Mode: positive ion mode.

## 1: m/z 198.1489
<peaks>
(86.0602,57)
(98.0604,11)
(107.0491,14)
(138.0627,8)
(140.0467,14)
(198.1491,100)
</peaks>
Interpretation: C11H20NO2+; most likely C11H19NO2 as [M+H]+. No structure assigned. Eluted at 210 s.
Fragment ions: 198.1491 precursor | 107.0491 C7H7O+ (loss of C4H13NO) | 98.0604 C5H8NO+ | 86.0602 C4H8NO+

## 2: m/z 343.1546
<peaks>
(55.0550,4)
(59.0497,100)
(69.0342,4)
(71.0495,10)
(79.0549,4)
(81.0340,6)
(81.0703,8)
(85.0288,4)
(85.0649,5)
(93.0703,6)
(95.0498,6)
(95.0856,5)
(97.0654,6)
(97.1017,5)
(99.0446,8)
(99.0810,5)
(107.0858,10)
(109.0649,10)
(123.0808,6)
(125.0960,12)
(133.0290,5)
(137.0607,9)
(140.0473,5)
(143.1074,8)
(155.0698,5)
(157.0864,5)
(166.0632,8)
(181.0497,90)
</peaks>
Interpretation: Ion formula probably C20H23O5+. Eluted at 205 s.
Fragment ions: 181.0497 C9H9O4+ | 157.0864 C8H13O3+ | 155.0698 C8H11O3+ | 143.1074 C8H15O2+ | 137.0607 C8H9O2+ | 133.0290 C8H5O2+ | 125.0960 C8H13O+ | 123.0808 C8H11O+ | 109.0649 C7H9O+ | 107.0858 C8H11+ | 99.0810 C6H11O+ | 99.0446 C5H7O2+ | 97.1017 C7H13+ | 97.0654 C6H9O+ | 95.0856 C7H11+ | 95.0498 C6H7O+ | 93.0703 C7H9+ | 85.0649 C5H9O+ | 85.0288 C4H5O2+ | 81.0703 C6H9+ | 81.0340 C5H5O+ | 79.0549 C6H7+ | 71.0495 C4H7O+ | 69.0342 C4H5O+ | 59.0497 C3H7O+ | 55.0550 C4H7+

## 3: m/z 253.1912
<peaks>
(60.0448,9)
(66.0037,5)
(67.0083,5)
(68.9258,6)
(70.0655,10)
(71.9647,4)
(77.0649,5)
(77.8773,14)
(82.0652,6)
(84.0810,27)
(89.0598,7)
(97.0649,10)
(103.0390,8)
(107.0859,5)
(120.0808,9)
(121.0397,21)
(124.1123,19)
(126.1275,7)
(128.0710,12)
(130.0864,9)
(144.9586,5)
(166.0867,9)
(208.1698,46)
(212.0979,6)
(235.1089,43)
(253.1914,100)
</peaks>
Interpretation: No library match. No formula scored well. Mass differences fit CH3NO to 208.1698. By mass alone: 166.0867 C9H12NO2+, 130.0864 C6H12NO2+, 128.0710 C6H10NO2+, 126.1275 C8H16N+, 124.1123 C8H14N+, 120.0808 C8H10N+, 107.0859 C8H11+, 97.0649 C6H9O+, 89.0598 C4H9O2+, 84.0810 C5H10N+, 82.0652 C5H8N+, 70.0655 C4H8N+, 60.0448 C2H6NO+. Eluted at 45 s.

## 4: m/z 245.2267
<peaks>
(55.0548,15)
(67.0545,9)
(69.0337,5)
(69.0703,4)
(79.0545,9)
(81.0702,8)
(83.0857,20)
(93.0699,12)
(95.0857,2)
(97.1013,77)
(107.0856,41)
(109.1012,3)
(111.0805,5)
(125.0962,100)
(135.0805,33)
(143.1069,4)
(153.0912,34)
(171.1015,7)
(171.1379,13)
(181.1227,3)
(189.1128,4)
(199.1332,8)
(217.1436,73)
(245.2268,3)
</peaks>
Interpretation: Ion formula probably C18H29+. The call may need more than this one scan. Much of the strong signal is not assigned to this ion. Eluted at 307 s.

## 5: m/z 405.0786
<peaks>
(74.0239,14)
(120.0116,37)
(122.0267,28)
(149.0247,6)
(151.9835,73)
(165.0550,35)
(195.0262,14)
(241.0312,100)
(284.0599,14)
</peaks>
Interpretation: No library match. Formula candidates: C15H21N2O7S2+ (87% of fragment height). By mass alone: 74.0239 C2H4NO2+. Eluted at 58 s.

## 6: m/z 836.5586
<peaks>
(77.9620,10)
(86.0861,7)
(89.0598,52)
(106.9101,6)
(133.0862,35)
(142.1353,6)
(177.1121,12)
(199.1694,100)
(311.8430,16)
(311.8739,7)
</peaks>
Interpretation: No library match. No formula scored well. By mass alone: 133.0862 C6H13O3+, 89.0598 C4H9O2+. Eluted at 287 s.

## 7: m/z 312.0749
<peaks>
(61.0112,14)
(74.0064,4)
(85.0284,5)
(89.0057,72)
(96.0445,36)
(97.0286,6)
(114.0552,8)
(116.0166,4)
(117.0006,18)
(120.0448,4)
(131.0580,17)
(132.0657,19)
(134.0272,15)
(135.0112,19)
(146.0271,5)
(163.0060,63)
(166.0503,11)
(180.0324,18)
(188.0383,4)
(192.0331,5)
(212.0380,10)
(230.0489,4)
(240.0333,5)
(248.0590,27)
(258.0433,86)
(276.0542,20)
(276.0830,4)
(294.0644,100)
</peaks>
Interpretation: Ion formula probably C10H18NO8S+. Eluted at 19 s.
Fragment ions: 294.0644 C10H16NO7S+ (loss of H2O) | 276.0542 C10H14NO6S+ (loss of 2 H2O) | 258.0433 C10H12NO5S+ (loss of 3 H2O) | 248.0590 C9H14NO5S+ (loss of CH2O2 + H2O) | 240.0333 C10H10NO4S+ (loss of H8O4) | 212.0380 C9H10NO3S+ | 192.0331 C6H10NO4S+ | 188.0383 C7H10NO3S+ | 180.0324 C5H10NO4S+ | 166.0503 C8H8NO3+ | 163.0060 C5H7O4S+ | 146.0271 C5H8NO2S+ | 135.0112 C4H7O3S+ | 134.0272 C4H8NO2S+ | 132.0657 C5H10NO3+ | 117.0006 C4H5O2S+ | 114.0552 C5H8NO2+ | 97.0286 C5H5O2+ | 96.0445 C5H6NO+ | 89.0057 C3H5OS+ | 85.0284 C4H5O2+ | 61.0112 C2H5S+

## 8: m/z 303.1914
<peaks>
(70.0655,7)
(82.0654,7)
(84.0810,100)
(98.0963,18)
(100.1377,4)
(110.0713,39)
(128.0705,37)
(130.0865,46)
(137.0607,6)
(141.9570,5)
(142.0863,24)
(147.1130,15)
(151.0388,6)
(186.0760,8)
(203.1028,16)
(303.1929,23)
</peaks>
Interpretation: Ion formula probably C14H27N2O5+. The call may need more than this one scan. Eluted at 26 s.
Fragment ions: 303.1929 precursor | 203.1028 C8H15N2O4+ | 186.0760 C8H12NO4+ | 151.0388 C8H7O3+ | 147.1130 C6H15N2O2+ | 142.0863 C7H12NO2+ | 137.0607 C8H9O2+ | 130.0865 C6H12NO2+ | 128.0705 C6H10NO2+ | 98.0963 C6H12N+ | 84.0810 C5H10N+ | 82.0654 C5H8N+ | 70.0655 C4H8N+

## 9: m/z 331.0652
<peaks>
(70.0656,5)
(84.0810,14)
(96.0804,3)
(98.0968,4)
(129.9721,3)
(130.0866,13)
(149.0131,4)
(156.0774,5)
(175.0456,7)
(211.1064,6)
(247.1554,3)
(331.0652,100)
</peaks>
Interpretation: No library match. No formula scored well. By mass alone: 130.0866 C6H12NO2+, 98.0968 C6H12N+, 96.0804 C6H10N+, 84.0810 C5H10N+, 70.0656 C4H8N+. Eluted at 17 s.

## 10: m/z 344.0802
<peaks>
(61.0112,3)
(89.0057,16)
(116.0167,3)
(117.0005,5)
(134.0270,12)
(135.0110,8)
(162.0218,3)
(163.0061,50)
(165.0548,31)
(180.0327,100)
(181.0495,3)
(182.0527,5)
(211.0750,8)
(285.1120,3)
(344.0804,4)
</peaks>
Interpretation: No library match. Formula candidates: C14H18NO7S+ (83% of fragment height). The first would be C14H17NO7S as [M+H]+. Under C14H18NO7S+: fragments: 180.0327 C5H10NO4S+, 165.0548 C9H9O3+, 163.0061 C5H7O4S+, 135.0110 C4H7O3S+, 134.0270 C4H8NO2S+, 117.0005 C4H5O2S+, 89.0057 C3H5OS+. Eluted at 118 s.

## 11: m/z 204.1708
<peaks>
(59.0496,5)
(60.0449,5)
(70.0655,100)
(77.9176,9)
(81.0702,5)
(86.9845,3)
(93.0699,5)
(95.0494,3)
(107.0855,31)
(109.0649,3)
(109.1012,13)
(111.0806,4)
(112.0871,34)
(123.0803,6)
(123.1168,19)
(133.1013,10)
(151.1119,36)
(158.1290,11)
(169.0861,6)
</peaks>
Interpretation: Ion formula probably C9H22N3O2+. Eluted at 90 s.
Fragment ions: 158.1290 C7H16N3O+ (loss of C2H6O) | 112.0871 C5H10N3+ (loss of C4H12O2) | 109.1012 C8H13+ (loss of CH9N3O2) | 107.0855 C8H11+ (loss of CH11N3O2) | 93.0699 C7H9+ | 81.0702 C6H9+ | 70.0655 C4H8N+ | 60.0449 C2H6NO+ | 59.0496 C3H7O+

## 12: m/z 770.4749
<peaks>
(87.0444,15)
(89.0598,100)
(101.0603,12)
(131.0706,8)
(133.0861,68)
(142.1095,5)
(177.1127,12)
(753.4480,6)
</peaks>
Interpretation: C33H72NO18+; most likely C33H68O18 as [M+NH4]+. No structure assigned. Eluted at 170 s.
Fragment ions: 753.4480 C33H69O18+ (loss of NH3) | 177.1127 C8H17O4+ | 133.0861 C6H13O3+ | 131.0706 C6H11O3+ | 101.0603 C5H9O2+ | 89.0598 C4H9O2+ | 87.0444 C4H7O2+
Chance of each structure for C33H68O18 [M+NH4]+: 13% OCCOCCOCCOCCOCCOCC(COCCOCCOCCOCCOCCO)OCCOCCOCCOCCOCCO | 87% none of these

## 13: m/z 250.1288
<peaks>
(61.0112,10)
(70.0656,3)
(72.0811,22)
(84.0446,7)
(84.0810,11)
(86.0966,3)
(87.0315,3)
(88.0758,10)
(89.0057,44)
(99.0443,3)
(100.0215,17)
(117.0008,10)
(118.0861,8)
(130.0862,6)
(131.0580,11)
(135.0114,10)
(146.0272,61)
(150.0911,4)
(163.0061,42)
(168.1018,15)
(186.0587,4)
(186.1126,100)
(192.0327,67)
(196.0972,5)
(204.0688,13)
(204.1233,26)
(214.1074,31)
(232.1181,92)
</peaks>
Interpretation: C10H20NO6+; most likely C10H19NO6 as [M+H]+. No structure assigned. Eluted at 20 s.
Fragment ions: 232.1181 C10H18NO5+ (loss of H2O) | 214.1074 C10H16NO4+ (loss of 2 H2O) | 204.1233 C9H18NO4+ (loss of CH2O2) | 196.0972 C10H14NO3+ (loss of 3 H2O) | 186.1126 C9H16NO3+ (loss of CH2O2 + H2O) | 168.1018 C9H14NO2+ (loss of CH6O4) | 130.0862 C6H12NO2+ | 118.0861 C5H12NO2+ | 88.0758 C4H10NO+ | 84.0810 C5H10N+ | 84.0446 C4H6NO+ | 72.0811 C4H10N+

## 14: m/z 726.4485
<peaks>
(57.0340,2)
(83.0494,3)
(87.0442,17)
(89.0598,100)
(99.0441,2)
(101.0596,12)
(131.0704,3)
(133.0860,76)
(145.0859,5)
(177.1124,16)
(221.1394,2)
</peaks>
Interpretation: C31H68NO17+; most likely C31H64O17 as [M+NH4]+. No structure assigned. Likely class: Glycerolipids. Eluted at 167 s.
Fragment ions: 177.1124 C8H17O4+ | 145.0859 C7H13O3+ | 133.0860 C6H13O3+ | 101.0596 C5H9O2+ | 89.0598 C4H9O2+ | 87.0442 C4H7O2+
Chance of each structure for C31H64O17 [M+NH4]+: 7% OCCOCCOCCOCCOCCOCCOCCOCC(O)COCCOCCOCCOCCOCCOCCOCCO (in silico) | 3% OCCOCCOCCOCCOCCOCCOCCOCCOCC(O)COCCOCCOCCOCCOCCOCCO (in silico) | 90% none of these

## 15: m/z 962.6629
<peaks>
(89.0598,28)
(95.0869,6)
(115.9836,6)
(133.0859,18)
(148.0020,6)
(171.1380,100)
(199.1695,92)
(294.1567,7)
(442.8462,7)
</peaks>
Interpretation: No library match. No formula scored well. By mass alone: 171.1380 C10H19O2+, 133.0859 C6H13O3+, 89.0598 C4H9O2+. Eluted at 379 s.

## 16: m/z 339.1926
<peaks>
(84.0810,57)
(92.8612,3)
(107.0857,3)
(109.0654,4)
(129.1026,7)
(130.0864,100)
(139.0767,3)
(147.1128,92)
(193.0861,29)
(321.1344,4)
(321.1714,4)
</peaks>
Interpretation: C17H27N2O5+; most likely C17H26N2O5 as [M+H]+. No structure assigned. Likely class: Carboxylic acids and derivatives. Eluted at 146 s.
Fragment ions: 193.0861 C11H13O3+ | 147.1128 C6H15N2O2+ | 130.0864 C6H12NO2+ | 129.1026 C6H13N2O+ | 109.0654 C7H9O+ | 84.0810 C5H10N+
Chance of each structure for C17H26N2O5 [M+H]+: 11% NCCCCC(NC(=O)CCCCc1cc(O)cc(O)c1)C(=O)O (in silico) | 4% NCCCCC(NC(=O)CCCCc1ccc(O)c(O)c1)C(=O)O (in silico) | 85% none of these

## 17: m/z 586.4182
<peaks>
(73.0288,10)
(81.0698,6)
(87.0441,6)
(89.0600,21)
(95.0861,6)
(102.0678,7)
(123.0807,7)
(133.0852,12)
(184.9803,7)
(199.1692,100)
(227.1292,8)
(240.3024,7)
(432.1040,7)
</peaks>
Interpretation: [M+NH4]+ of C28H56O11; best candidate, uncertain: CCCCCCCCCC(=O)OCCOCCOCCOCCOCCOCCOCCOCCOCCO. Likely class: Fatty Acyls. Eluted at 301 s.
Fragment ions: 199.1692 C12H23O2+ | 133.0852 C6H13O3+ | 123.0807 C8H11O+ | 95.0861 C7H11+ | 89.0600 C4H9O2+ | 87.0441 C4H7O2+ | 81.0698 C6H9+ | 73.0288 C3H5O2+
Chance of each structure for C28H56O11 [M+NH4]+: 68% CCCCCCCCCC(=O)OCCOCCOCCOCCOCCOCCOCCOCCOCCO | 32% none of these

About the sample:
Sample origin: Homo sapiens
MS platform: Q Exactive
Study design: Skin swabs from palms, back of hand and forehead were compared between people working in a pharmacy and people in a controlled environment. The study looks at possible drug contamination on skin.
Material: skin swab
Project: Pharm vs Control Skin study
Keywords: Skin, Metabolomics, Drugs
Accession: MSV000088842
